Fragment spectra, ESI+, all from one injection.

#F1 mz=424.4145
LARGE, above 33% of base peak: 254.2864 [C17H36N+]	272.2947 [C17H38NO+]	300.3258 [C19H42NO+]	301.3253	338.3792 [C23H48N+ loss of C4H6O2]. MEDIUM, 8-33%: 255.2943	256.3008 [C17H38N+]	282.3141	312.3228	382.4046 [C25H52NO+ loss of C2H2O].
Best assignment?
Tentative composition C27H54NO2+. Eluted at 10.9 min.

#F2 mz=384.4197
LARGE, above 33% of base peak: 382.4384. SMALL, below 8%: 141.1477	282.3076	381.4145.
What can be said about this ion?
Tentative composition C25H54NO+. Some main peaks are unassigned, so the spectrum may be mixed. Eluted at 11.1 min.

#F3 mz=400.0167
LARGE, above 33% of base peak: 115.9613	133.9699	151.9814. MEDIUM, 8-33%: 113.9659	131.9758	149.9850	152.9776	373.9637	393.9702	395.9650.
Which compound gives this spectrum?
Reads as inorganic or metal-containing ion. Eluted at 12.9 min.

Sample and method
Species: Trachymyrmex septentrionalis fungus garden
Instrument: maXis
Study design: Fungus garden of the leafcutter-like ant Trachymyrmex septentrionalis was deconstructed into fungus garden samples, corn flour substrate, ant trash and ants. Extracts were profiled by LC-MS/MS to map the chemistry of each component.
Material: fungus garden
Method: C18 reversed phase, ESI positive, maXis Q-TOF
Extract: dichloromethane:methanol 2:1
Project: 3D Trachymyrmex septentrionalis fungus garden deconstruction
Keywords: Trachymyrmex septentrionalis, Fungus garden
